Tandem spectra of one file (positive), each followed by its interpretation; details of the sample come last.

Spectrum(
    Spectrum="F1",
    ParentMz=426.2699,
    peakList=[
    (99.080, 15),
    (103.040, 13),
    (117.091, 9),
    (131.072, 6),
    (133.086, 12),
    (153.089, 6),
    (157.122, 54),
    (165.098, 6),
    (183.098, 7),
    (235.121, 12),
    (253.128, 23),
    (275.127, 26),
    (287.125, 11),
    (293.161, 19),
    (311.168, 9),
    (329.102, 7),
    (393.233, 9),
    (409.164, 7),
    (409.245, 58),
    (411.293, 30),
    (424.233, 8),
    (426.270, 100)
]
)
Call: Tentative composition C19H40NO9+. This scan alone may not settle the call. (p = 0.89). tR 3.9 min.
Peak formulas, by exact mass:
  99.080 = C6H11O+
  117.091 = C6H13O2+
  133.086 = C6H13O3+
  157.122 = C9H17O2+
  253.128 = C10H21O7+
  293.161 = C13H25O7+
  311.168 = C13H27O8+
  409.245 = C19H37O9+ (loss of NH3)
  426.270 = C19H40NO9+ precursor

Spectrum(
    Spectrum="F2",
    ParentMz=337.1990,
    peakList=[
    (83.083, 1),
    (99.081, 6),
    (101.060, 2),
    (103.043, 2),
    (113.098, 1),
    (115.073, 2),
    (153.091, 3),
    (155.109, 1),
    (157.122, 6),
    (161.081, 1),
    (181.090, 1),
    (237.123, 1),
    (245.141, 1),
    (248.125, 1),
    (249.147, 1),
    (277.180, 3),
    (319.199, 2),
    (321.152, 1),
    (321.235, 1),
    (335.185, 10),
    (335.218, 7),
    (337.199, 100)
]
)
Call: Mass differences fit C2H4O2 to 277.180. Small ions: 99.081 C6H11O+. No confident formula. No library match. tR 4.1 min.

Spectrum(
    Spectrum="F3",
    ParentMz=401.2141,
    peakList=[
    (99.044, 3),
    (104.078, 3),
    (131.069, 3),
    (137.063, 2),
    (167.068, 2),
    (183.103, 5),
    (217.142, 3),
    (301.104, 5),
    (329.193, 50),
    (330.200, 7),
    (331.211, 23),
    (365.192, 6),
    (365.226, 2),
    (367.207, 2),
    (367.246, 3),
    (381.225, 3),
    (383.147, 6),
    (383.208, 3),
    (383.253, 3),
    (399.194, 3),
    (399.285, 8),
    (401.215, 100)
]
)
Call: Ion C18H34NaO8+, likely [M+Na]+ of C18H34O8; structure open. Another ion of the same compound would help confirm this. (p = 0.85). tR 4.0 min.
Peak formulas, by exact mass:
  99.044 = C5H7O2+
  131.069 = C6H11O3+
  167.068 = C7H12NaO3+
  217.142 = C11H21O4+
  329.193 = C15H30NaO6+ (loss of C3H4O2)
  401.215 = C18H34NaO8+ precursor

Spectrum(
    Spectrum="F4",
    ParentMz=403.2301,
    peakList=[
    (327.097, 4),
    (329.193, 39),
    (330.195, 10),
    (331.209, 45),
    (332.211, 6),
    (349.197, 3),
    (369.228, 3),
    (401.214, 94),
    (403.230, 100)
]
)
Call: Ion formula C18H36NaO8+; adduct and structure open. This scan alone may not settle the call. tR 3.9 min.

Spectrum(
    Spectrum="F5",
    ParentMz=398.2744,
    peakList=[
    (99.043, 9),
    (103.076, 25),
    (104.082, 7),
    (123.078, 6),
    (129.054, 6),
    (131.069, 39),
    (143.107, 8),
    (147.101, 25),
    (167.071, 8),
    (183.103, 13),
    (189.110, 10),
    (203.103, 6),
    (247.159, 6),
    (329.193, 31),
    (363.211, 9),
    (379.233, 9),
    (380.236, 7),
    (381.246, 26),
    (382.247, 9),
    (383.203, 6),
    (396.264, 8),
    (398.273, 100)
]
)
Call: Ion formula C18H40NO8+; adduct and structure open. This scan alone may not settle the call. (p = 0.96). tR 4.0 min.
Peak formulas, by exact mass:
  99.043 = C5H7O2+
  103.076 = C5H11O2+
  129.054 = C6H9O3+
  131.069 = C6H11O3+
  143.107 = C8H15O2+
  147.101 = C7H15O3+
  167.071 = C9H11O3+
  183.103 = C13H13N+•
  381.246 = C18H37O8+ (loss of NH3)
  398.273 = C18H40NO8+ precursor

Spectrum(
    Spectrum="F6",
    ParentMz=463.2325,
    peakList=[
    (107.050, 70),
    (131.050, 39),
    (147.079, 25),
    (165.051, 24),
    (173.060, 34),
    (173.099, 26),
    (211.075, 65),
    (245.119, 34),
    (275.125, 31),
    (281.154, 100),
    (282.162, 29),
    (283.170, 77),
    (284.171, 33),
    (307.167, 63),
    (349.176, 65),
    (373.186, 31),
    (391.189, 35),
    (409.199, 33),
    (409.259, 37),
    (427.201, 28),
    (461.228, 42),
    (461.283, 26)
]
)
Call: [M+H]+ of C25H34O8; probably OCC1OC(OC(CCCCc2ccc(O)cc2)CCc2ccc(O)cc2)C(O)C(O)C1O or a near isomer. tR 3.8 min.

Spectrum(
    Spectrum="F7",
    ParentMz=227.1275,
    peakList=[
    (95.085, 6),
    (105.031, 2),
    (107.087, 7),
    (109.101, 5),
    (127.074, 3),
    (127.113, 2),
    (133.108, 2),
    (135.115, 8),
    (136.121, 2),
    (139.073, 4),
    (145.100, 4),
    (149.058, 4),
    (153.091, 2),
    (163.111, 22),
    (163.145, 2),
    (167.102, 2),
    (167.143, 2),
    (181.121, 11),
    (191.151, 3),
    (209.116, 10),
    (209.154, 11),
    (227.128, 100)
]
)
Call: Ion C12H19O4+, likely [M+H]+ of C12H18O4; structure open. This scan alone may not settle the call. (p = 0.88). tR 3.8 min.
Peak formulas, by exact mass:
  95.085 = C7H11+
  109.101 = C8H13+
  127.113 = C8H15O+
  153.091 = C9H13O2+ (loss of C3H6O2)
  163.111 = C11H15O+ (loss of CH2O2 + H2O)
  181.121 = C11H17O2+ (loss of CH2O2)
  209.116 = C12H17O3+ (loss of H2O)
  227.128 = C12H19O4+ precursor

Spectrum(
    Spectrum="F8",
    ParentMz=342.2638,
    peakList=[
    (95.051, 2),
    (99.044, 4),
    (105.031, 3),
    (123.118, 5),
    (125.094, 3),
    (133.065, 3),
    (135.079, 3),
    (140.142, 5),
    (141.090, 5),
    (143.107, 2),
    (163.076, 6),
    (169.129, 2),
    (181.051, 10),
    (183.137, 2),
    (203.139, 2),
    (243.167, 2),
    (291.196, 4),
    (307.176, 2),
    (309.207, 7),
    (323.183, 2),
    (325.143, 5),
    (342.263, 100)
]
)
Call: Tentative composition C19H36NO4+. This scan alone may not settle the call. tR 3.8 min.

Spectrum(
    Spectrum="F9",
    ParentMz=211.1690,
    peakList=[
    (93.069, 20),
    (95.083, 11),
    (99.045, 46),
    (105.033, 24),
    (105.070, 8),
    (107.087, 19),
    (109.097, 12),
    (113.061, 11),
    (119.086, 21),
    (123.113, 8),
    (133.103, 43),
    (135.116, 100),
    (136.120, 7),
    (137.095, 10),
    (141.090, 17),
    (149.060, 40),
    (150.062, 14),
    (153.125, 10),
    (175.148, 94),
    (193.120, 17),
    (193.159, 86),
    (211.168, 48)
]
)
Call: Ion C13H23O2+, likely [M+H]+ of C13H22O2; structure open. (p = 0.87). tR 4.0 min.
Peak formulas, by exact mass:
  93.069 = C7H9+
  99.045 = C5H7O2+
  105.070 = C8H9+
  135.116 = C10H15+ (loss of C3H8O2)
  137.095 = C9H13O+ (loss of C4H10O)
  141.090 = C8H13O2+ (loss of C5H10)
  175.148 = C13H19+ (loss of 2 H2O)
  193.159 = C13H21O+ (loss of H2O)
  211.168 = C13H23O2+ precursor

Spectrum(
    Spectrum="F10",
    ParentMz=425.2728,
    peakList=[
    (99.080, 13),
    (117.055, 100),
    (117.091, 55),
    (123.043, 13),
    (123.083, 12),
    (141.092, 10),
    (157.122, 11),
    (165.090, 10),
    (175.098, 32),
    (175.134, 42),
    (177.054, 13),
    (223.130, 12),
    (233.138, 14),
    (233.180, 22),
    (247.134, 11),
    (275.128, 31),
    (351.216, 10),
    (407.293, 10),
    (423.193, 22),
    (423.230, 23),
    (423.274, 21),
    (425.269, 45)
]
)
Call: Ion C20H41O9+, likely [M+H]+ of C20H40O9; structure open. This scan alone may not settle the call. (p = 0.87). tR 4.0 min.
Possible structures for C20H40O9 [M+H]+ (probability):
  CC(O)COC(C)COC(C)COC(C)COC(C)COC(C)COCC(=O)O (in silico), p=0.12
  other, p=0.88
Peak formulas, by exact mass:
  99.080 = C6H11O+
  117.055 = C5H9O3+
  117.091 = C6H13O2+
  141.092 = C8H13O2+
  157.122 = C9H17O2+
  165.090 = C10H13O2+
  175.134 = C9H19O3+
  177.054 = C10H9O3+
  233.138 = C11H21O5+

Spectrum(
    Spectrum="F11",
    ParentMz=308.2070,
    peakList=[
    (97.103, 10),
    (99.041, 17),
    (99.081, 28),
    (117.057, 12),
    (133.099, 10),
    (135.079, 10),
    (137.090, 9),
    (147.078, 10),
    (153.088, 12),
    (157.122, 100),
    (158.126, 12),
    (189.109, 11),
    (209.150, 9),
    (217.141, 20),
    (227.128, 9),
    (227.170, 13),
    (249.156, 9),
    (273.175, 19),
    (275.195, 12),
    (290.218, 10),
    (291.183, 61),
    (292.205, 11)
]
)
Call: Ion formula C14H30NO6+; adduct and structure open. This scan alone may not settle the call. tR 4.0 min.

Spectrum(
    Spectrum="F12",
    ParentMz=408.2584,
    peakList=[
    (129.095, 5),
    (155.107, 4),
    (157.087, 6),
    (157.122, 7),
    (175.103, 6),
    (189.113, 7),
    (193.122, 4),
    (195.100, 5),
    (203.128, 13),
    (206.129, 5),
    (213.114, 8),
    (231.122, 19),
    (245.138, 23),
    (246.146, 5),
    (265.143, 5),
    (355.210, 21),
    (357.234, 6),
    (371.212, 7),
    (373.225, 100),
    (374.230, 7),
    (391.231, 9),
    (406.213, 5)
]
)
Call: Tentative composition C19H38NO8+. This scan alone may not settle the call. tR 4.1 min.

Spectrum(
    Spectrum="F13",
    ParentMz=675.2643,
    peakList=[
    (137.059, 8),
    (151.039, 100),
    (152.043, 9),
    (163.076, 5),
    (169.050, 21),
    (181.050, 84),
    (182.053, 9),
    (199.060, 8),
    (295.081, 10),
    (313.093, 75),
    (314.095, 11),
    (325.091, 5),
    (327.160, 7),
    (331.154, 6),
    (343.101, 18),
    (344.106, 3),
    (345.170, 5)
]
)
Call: [M+H]+ of C34H42O14; a weak lead is COc1cc(CC(CO)C(CO)Cc2ccc(OC3OC(COC(=O)c4ccc(O)c(OC)c4)C(O)C(O)C3O)c(OC)c2)ccc1O or something close to it. (p = 0.59). tR 3.7 min.
Possible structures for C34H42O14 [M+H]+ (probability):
  COc1cc(CC(CO)C(CO)Cc2ccc(OC3OC(COC(=O)c4ccc(O)c(OC)c4)C(O)C(O)C3O)c(OC)c2)ccc1O, p=0.59
  other, p=0.41
Peak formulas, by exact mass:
  137.059 = C8H9O2+
  151.039 = C8H7O3+
  163.076 = C10H11O2+
  169.050 = C8H9O4+
  181.050 = C9H9O4+
  199.060 = C9H11O5+
  295.081 = C14H15O7+
  313.093 = C14H17O8+
  325.091 = C15H17O8+
  327.160 = C20H23O4+
  331.154 = C19H23O5+
  343.101 = C15H19O9+
  345.170 = C20H25O5+

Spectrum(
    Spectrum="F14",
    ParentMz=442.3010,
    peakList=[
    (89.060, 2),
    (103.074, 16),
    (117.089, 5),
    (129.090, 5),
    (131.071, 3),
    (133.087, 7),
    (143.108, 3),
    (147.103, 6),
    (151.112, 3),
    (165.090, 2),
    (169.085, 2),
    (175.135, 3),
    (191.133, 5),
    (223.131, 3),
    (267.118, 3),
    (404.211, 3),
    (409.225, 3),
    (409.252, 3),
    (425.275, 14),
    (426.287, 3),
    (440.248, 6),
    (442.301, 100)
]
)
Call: Ion formula C20H44NO9+; adduct and structure open. This scan alone may not settle the call. (p = 0.94). tR 3.7 min.
Peak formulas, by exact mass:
  89.060 = C4H9O2+
  103.074 = C5H11O2+
  129.090 = C7H13O2+
  131.071 = C6H11O3+
  133.087 = C6H13O3+
  151.112 = C10H15O+
  165.090 = C10H13O2+
  169.085 = C9H13O3+
  175.135 = C12H17N+•
  425.275 = C20H41O9+ (loss of NH3)
  442.301 = C20H44NO9+ precursor

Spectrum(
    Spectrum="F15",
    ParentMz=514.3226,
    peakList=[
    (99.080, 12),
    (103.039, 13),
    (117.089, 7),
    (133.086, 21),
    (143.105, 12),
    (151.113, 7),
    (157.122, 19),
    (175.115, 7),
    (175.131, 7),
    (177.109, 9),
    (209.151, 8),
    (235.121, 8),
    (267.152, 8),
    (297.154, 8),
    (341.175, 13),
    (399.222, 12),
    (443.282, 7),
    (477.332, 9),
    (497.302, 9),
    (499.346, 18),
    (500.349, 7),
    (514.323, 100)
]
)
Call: Tentative composition C23H48NO11+. This scan alone may not settle the call. tR 4.1 min.

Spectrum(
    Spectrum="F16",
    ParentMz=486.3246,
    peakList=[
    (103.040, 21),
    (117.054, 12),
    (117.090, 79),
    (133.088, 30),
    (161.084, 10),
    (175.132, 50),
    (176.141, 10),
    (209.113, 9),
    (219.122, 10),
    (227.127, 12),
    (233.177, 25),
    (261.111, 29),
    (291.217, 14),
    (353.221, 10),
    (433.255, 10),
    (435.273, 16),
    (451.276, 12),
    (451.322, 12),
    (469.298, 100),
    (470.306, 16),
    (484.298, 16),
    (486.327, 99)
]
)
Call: Mass differences fit NH3 to 469.298. Tentative formulas, best first: C26H48NO5S+, score 0.51; C22H48NO10+, score 0.13; C29H44NO5+, score 0.13. The first would be C26H44O5S as [M+NH4]+. If C26H48NO5S+: fragments: 469.298 C26H45O5S+, 291.217 C15H31O5+, 261.111 C15H17O4+, 227.127 C12H19O4+, 175.132 C9H19O3+, 117.090 C6H13O2+, 117.054 C5H9O3+, 103.040 C4H7O3+. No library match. tR 4.1 min.

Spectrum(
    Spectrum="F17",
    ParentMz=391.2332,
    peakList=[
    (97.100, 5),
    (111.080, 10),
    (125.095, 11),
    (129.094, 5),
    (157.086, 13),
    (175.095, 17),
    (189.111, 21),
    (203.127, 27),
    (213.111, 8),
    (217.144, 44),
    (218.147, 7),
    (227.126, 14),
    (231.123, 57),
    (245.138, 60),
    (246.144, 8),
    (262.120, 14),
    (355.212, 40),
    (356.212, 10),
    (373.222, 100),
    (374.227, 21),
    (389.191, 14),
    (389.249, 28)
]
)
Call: Tentative composition C19H35O8+. tR 4.1 min.
Peak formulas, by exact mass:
  97.100 = C7H13+
  111.080 = C7H11O+
  125.095 = C8H13O+
  157.086 = C8H13O3+
  189.111 = C9H17O4+
  203.127 = C10H19O4+
  213.111 = C11H17O4+
  217.144 = C11H21O4+
  231.123 = C11H19O5+
  245.138 = C12H21O5+
  355.212 = C19H31O6+ (loss of 2 H2O)
  373.222 = C19H33O7+ (loss of H2O)

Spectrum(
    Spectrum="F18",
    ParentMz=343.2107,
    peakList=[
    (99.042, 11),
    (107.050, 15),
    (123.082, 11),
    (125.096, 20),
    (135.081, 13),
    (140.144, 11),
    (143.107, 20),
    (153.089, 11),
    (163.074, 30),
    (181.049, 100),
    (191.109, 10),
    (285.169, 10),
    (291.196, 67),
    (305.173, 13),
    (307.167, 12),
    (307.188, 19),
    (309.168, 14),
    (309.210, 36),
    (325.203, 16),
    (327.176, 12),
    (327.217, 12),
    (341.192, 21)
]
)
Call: Ion C18H31O6+, likely [M+H]+ of C18H30O6; structure open. (p = 0.72). tR 3.7 min.
Peak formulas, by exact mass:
  107.050 = C7H7O+
  125.096 = C8H13O+
  135.081 = C9H11O+
  143.107 = C8H15O2+
  163.074 = C10H11O2+
  181.049 = C9H9O4+
  285.169 = C15H25O5+ (loss of C3H6O)
  307.188 = C18H27O4+ (loss of 2 H2O)
  309.168 = C17H25O5+ (loss of CH6O)
  325.203 = C18H29O5+ (loss of H2O)

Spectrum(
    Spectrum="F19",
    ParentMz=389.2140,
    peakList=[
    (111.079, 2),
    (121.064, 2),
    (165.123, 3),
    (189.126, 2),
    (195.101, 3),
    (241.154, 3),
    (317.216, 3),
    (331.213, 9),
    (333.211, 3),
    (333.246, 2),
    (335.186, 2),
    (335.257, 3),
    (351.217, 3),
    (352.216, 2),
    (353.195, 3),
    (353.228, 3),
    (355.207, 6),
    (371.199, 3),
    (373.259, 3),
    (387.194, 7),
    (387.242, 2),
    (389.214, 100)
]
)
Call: Tentative composition C17H34NaO8+. Another ion of the same compound would help confirm this. tR 3.7 min.

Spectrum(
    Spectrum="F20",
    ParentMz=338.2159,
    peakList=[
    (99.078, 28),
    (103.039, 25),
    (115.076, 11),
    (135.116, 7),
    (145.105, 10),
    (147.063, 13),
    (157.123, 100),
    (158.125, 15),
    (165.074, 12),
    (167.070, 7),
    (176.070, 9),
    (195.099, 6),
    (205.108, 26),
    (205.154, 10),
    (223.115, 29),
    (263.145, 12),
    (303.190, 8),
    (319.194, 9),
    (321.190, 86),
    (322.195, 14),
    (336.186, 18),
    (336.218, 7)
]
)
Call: Mass differences fit NH3 to 321.190. Tentative formulas, best first: C15H32NO7+, score 0.62; C19H32NO2S+, score 0.21. The first would be C15H28O7 as [M+NH4]+. If C15H32NO7+: peaks explained: 321.190 C15H29O7+, 205.108 C9H17O5+, 176.070 C10H10NO2+, 167.070 C9H11O3+, 157.123 C9H17O2+, 135.116 C10H15+, 115.076 C6H11O2+, 103.039 C4H7O3+. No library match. tR 3.7 min.

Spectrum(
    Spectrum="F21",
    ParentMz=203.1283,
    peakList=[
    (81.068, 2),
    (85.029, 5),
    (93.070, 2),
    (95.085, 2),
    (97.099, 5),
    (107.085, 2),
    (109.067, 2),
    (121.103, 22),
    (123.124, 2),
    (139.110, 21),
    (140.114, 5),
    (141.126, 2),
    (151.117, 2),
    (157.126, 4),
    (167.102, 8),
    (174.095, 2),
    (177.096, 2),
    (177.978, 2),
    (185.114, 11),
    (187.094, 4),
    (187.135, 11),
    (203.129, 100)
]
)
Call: Ion formula C10H19O4+; adduct and structure open. This scan alone may not settle the call. tR 3.6 min.

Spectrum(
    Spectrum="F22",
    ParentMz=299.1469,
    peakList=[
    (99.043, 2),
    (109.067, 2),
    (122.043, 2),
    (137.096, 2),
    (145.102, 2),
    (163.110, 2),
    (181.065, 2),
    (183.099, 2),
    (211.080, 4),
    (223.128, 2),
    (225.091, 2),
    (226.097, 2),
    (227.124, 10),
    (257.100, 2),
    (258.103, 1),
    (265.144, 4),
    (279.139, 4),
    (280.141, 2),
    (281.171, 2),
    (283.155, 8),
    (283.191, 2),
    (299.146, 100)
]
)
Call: Mass differences fit C3H6 to 257.100, C6H10O5 to 137.096. Small ions: 145.102 C11H13+. No confident formula. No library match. tR 3.6 min.

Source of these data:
Source given for the study: Homo sapiens
Instrument: maXis
Preparation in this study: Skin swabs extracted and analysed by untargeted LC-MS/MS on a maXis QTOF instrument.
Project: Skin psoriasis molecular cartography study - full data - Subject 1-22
